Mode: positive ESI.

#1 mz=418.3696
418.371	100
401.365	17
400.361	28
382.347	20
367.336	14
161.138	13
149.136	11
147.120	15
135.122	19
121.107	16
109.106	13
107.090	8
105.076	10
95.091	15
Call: Losses from the precursor: 2 H2O to 382.347. Composition C27H48NO2+; not identified further. RT 8.2 min.

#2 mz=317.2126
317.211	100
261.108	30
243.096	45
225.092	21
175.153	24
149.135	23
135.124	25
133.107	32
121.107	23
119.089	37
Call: Composition C20H29O3+; not identified further. A better scan would help confirm this. Some main peaks are unassigned, so the spectrum may be mixed. RT 6.8 min.

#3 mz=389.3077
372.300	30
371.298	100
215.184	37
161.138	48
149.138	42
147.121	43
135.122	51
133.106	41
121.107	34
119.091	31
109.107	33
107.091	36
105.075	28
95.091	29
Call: Losses from the precursor: H2O to 371.298. Composition C25H41O3+; not identified further. A better scan would help confirm this. Some main peaks are unassigned, so the spectrum may be mixed. RT 7.0 min.

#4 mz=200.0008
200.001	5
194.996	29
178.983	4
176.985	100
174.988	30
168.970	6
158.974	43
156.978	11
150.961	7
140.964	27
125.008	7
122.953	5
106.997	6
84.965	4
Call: Reads as inorganic or metal-containing ion. Estimated probability 0.80. RT 12.5 min.

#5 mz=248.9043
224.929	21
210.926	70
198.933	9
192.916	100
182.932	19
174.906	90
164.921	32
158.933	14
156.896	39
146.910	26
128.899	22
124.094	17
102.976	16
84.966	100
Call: Reads as inorganic or metal-containing ion. Estimated probability 0.80. RT 12.4 min.

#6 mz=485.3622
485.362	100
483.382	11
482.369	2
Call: Composition C29H50NaO4+; not identified further. Another ion of the same compound would help confirm this. RT 8.3 min.

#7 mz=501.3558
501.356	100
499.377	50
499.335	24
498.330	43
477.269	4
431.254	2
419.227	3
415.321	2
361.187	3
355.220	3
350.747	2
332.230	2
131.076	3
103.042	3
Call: Ion formula probably C29H50NaO5+. Another ion of the same compound would help confirm this. RT 6.9 min.

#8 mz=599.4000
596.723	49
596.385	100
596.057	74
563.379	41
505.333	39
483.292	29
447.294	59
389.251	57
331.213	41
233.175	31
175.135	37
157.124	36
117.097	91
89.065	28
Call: Losses from the precursor: 2 H2O to 563.379. Small ions: 157.124 C9H17O2+. No confident formula. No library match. RT 8.8 min.

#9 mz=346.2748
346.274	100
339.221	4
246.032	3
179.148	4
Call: Ion formula probably C22H36NO2+. A better scan would help confirm this. RT 7.3 min.

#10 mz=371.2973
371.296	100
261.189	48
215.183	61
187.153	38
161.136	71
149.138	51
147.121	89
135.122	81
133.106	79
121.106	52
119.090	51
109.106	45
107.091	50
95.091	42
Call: Ion formula probably C25H39O2+. A better scan would help confirm this. Some main peaks are unassigned, so the spectrum may be mixed. RT 7.0 min.

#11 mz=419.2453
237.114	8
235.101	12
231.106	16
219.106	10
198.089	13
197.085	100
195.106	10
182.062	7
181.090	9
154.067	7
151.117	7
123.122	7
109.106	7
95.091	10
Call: Ion formula probably C24H35O6+. A better scan would help confirm this. Some main peaks are unassigned, so the spectrum may be mixed. RT 6.9 min.

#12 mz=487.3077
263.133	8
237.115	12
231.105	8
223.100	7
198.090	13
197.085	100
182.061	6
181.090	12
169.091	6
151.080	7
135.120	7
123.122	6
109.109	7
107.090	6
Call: Ion formula probably C29H43O6+. A better scan would help confirm this. Some main peaks are unassigned, so the spectrum may be mixed. RT 8.0 min.

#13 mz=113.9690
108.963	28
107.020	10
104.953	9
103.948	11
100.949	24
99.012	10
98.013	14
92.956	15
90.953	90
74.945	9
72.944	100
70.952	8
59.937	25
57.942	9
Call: Reads as inorganic or metal-containing ion. Estimated probability 0.80. RT 12.4 min.

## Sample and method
Source: Mus musculus
MS platform: impact
Infection phase: post
Latitude and longitude as deposited: 32.84 N, 117.26 W
Material: feces
Health: Chagas disease (infected)
Method: LC-MS C18 positive ESI, maXis Impact
Extract: 50% methanol
Time: day 21 post-infection
Treatment: Trypanosoma cruzi infection (CL+Luc)
